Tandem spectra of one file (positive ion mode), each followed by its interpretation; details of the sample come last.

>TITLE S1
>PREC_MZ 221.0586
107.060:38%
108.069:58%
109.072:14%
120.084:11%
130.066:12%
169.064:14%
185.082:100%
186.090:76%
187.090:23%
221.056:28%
C10H10ClN4+; most likely C10H9ClN4 as [M+H]+. No structure assigned. RT 0.5 min.
Peak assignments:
107.060: C6H7N2+ (loss of C4H3ClN2)
130.066: C9H8N+ (loss of CH2ClN3)
185.082: C10H9N4+ (loss of HCl)

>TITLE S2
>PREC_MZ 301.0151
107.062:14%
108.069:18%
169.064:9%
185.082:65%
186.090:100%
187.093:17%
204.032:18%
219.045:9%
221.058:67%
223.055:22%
Tentative formulas, best first: C10H10ClN4O3S+ (score 0.19, explains 73%). Losses from the precursor: SO3 to 221.058. RT 0.6 min.

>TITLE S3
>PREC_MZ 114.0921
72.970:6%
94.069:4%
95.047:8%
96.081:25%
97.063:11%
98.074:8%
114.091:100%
The ion is C6H12NO+. A better scan would help confirm this. RT 0.9 min.

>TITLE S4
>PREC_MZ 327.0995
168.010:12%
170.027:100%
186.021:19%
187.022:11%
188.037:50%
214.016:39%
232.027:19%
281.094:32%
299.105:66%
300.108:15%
Tentative formulas, best first: C14H19N2O5S+ (score 0.72, explains 89%). Top candidate: [M+H]+ of C14H18N2O5S. If C14H19N2O5S+: fragments: 299.105 C13H19N2O4S+, 281.094 C13H17N2O3S+, 232.027 C8H10NO5S+, 214.016 C8H8NO4S+, 188.037 C7H10NO3S+, 187.022 C11H7OS+, 186.021 C7H8NO3S+, 170.027 C7H8NO2S+. Losses from the precursor: CO to 299.105, CH2O2 to 281.094. RT 1.0 min.

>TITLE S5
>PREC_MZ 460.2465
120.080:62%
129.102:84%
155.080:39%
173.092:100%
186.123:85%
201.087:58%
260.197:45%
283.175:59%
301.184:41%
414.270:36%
Tentative formulas, best first: C21H38N3O6S+ (score 0.11, explains 92%). RT 2.6 min.

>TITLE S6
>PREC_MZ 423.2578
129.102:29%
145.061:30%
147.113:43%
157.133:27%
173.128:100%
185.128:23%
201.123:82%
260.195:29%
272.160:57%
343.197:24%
Unassigned. RT 2.6 min.

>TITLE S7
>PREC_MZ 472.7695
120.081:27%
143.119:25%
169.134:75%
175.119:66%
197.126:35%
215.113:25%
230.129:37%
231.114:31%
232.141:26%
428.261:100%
Small ions: 143.119 C7H15N2O+, 120.081 C8H10N+. Often a marker: 120.081 (phenylalanine immonium); isomers are possible. RT 2.7 min.

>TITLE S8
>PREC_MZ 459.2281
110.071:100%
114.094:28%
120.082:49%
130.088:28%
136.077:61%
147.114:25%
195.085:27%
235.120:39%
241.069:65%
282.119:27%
Small ions: 136.077 C8H10NO+. Often a marker: 136.077 (tyrosine immonium); isomers are possible. RT 2.8 min.

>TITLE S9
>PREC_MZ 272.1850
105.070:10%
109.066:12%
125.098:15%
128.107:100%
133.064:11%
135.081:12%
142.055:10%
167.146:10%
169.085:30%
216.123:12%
Tentative formulas, best first: C14H26NO4+ (score 0.52, explains 58%). Top candidate: [M+H]+ of C14H25NO4. If C14H26NO4+: main product ions: 216.123 C10H18NO4+, 169.085 C9H13O3+, 135.081 C9H11O+, 133.064 C9H9O+, 128.107 C7H14NO+, 109.066 C7H9O+, 105.070 C8H9+. Losses from the precursor: C4H8 to 216.123. RT 3.6 min.

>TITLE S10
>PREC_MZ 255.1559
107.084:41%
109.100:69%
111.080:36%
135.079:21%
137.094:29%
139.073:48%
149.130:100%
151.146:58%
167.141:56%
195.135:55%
Ion formula probably C12H24NaO4+. A better scan would help confirm this. RT 4.0 min.
Peak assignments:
111.080: C7H11O+ (loss of C5H13NaO3)
135.079: C7H12NaO+ (loss of C5H12O3)
137.094: C7H14NaO+ (loss of C5H10O3)
139.073: C6H12NaO2+ (loss of C6H12O2)
167.141: C9H20NaO+ (loss of C3H4O3)
195.135: C10H20NaO2+ (loss of C2H4O2)

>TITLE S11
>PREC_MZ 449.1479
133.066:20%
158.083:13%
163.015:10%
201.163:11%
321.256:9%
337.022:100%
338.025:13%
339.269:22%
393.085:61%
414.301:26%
Losses from the precursor: C4H8 to 393.085. RT 4.1 min.

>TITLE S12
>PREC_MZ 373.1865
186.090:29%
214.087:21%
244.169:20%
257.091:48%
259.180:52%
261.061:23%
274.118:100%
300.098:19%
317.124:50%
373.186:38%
Reads as calcium adduct ion (CaC15H31N3O5+). RT 4.1 min.

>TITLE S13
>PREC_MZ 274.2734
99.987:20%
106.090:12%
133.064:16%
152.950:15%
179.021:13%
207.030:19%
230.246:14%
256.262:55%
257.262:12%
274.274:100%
The ion is C16H36NO2+. RT 4.2 min.

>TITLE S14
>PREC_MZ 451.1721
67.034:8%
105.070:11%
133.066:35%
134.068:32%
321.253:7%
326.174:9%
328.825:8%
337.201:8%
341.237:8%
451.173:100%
The ion is C24H28NaO7+. Another ion of the same compound would help confirm this. RT 4.2 min.

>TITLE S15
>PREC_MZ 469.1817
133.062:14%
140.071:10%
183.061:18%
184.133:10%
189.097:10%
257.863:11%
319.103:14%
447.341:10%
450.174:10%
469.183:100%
Ion formula probably C24H30NaO8+. A better scan would help confirm this. RT 4.2 min.

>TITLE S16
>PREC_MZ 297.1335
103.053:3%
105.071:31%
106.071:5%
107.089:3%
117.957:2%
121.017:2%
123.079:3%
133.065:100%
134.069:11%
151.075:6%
C15H21O6+; most likely C15H20O6 as [M+H]+. No structure assigned. A better scan would help confirm this. RT 4.5 min.
Peak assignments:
105.071: C8H9+ (loss of C7H12O6)
133.065: C9H9O+ (loss of C6H12O5)
151.075: C9H11O2+ (loss of C6H10O4)

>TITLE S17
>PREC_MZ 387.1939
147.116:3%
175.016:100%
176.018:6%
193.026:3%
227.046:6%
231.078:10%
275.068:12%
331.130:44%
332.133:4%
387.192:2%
Ion formula probably C19H32O6P+. RT 4.8 min.
Ranked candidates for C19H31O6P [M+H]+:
CC(C)(C)c1ccc(OP2(=O)OCC(CO)(CO)CO2)c(C(C)(C)C)c1 (in silico) 0.18
something else 0.82
Peak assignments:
175.016: C6H8O4P+
227.046: C10H12O4P+ (loss of C9H20O2)
231.078: C10H16O4P+ (loss of C9H16O2)
275.068: C11H16O6P+ (loss of C8H16)
331.130: C15H24O6P+ (loss of C4H8)
387.192: C19H32O6P+ (precursor)

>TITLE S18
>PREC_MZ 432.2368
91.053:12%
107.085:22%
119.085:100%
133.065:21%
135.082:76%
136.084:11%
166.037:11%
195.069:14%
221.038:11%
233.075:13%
Ion formula probably C24H34NO6+. RT 5.0 min.
Peak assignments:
107.085: C8H11+
119.085: C9H11+
133.065: C9H9O+

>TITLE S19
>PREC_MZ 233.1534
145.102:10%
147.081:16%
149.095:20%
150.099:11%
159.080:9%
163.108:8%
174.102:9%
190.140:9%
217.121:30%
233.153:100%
The ion is C15H21O2+. RT 5.1 min.

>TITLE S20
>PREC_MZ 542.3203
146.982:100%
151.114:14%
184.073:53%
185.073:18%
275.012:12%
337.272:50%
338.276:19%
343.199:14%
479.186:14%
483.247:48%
Ion formula probably C28H49NO7P+. Class: Glycerophospholipids. RT 5.5 min.
Peak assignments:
184.073: C5H15NO4P+
337.272: C21H37O3+
483.247: C25H40O7P+ (loss of C3H9N)

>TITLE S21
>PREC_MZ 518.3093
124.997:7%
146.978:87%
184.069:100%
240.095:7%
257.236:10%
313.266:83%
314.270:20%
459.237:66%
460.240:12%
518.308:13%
Losses from the precursor: C3H9N to 459.237. RT 5.7 min.

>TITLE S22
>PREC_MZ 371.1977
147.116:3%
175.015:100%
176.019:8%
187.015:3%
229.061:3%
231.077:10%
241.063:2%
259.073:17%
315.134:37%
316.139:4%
C19H32O5P+; most likely C19H31O5P as [M+H]+. No structure assigned. RT 5.8 min.
Ranked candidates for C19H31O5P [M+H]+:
CC1(CO)COP(=O)(Oc2ccc(C(C)(C)C)cc2C(C)(C)C)OC1 (in silico) 0.15
something else 0.85
Peak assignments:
175.015: C6H8O4P+ (loss of C13H24O)
231.077: C10H16O4P+ (loss of C9H16O)
259.073: C11H16O5P+ (loss of C8H16)
315.134: C15H24O5P+ (loss of C4H8)

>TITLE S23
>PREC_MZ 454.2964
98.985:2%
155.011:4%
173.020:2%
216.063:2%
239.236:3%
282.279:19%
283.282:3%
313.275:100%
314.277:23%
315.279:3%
Tentatively the lipid LPE 16:0 (C21H44NO7P, [M+H]+). RT 5.8 min.
Peak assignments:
155.011: C3H8O5P+
282.279: C18H36NO+ (loss of C3H9O6P)
313.275: C19H37O3+ (loss of C2H8NO4P)

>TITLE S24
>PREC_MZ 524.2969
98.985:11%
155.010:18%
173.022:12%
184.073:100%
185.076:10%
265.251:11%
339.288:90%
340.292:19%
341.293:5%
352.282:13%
Tentatively the lipid LPS 18:1 (C24H46NO9P, [M+H]+). RT 6.0 min.
Peak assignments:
98.985: H4O4P+
155.010: C3H8O5P+
173.022: C3H10O6P+
184.073: C5H15NO4P+
265.251: C18H33O+
339.288: C21H39O3+ (loss of C3H8NO6P)

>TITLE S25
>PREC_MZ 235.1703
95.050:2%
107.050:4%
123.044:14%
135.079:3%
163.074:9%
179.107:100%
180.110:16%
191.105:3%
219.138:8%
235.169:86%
[M+H]+ of C15H22O2, probably 3,5-Ditert-butyl-4-hydroxybenzaldehyde, CC(C)(C)c1cc(C=O)cc(C(C)(C)C)c1O. RT 6.1 min.
Ranked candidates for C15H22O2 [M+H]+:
3,5-Ditert-butyl-4-hydroxybenzaldehyde, CC(C)(C)c1cc(C=O)cc(C(C)(C)C)c1O 0.89
3,5-Di-tert-butylsalicylaldehyde, CC(C)(C)c1cc(C=O)c(O)c(C(C)(C)C)c1 0.05
something else 0.06
Peak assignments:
123.044: C7H7O2+ (loss of C8H16)
163.074: C10H11O2+ (loss of C5H12)
179.107: C11H15O2+ (*c1cc(C=O)cc(C(C)(C)C)c1O)
219.138: C14H19O2+ (loss of CH4)
235.169: C15H23O2+ (precursor)

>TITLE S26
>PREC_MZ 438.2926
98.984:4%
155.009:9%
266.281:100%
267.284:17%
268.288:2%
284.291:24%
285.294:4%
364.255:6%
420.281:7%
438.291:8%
Ion formula probably C21H45NO6P+. A better scan would help confirm this. RT 6.1 min.

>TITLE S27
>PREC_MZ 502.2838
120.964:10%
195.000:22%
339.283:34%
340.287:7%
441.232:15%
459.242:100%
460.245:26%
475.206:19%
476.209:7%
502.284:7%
The ion is C23H46NNaO7P+. Much of the strong signal is not assigned to this ion. RT 6.1 min.

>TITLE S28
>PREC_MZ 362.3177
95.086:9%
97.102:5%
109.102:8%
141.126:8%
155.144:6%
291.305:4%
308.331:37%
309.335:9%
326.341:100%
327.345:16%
Ion formula probably C21H45ClNO+. RT 6.2 min.
Peak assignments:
95.086: C7H11+
97.102: C7H13+
109.102: C8H13+
141.126: C9H17O+
155.144: C10H19O+
308.331: C21H42N+ (loss of H3ClO)
326.341: C21H44NO+ (loss of HCl)

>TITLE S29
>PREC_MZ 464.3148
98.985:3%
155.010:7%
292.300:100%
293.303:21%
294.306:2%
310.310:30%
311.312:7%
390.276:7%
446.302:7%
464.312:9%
The ion is C23H47NO6P+. A better scan would help confirm this. RT 6.4 min.
Peak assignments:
155.010: C3H8O5P+
292.300: C20H38N+ (loss of C3H9O6P)
310.310: C20H40NO+ (loss of C3H7O5P)
390.276: C20H41NO4P+ (loss of C3H6O2)
446.302: C23H45NO5P+ (loss of H2O)
464.312: C23H47NO6P+ (precursor)

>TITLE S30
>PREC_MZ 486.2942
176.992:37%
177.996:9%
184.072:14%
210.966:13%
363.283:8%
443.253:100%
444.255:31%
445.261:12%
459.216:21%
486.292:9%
Tentatively the lipid LPE O-18:2 (C23H46NO6P, [M+Na]+). RT 6.4 min.
Peak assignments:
176.992: C3H7NaO5P+
443.253: C21H41NaO6P+ (loss of C2H5N)
486.292: C23H46NNaO6P+ (precursor)

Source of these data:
Species: Homo sapiens
MS platform: maXis
Method: organic extract, maXis
Material: gastrointestinal mucosal biopsy or stool
Project: Human dataset
Keywords: Human, Gastrointestinal tract
Accession: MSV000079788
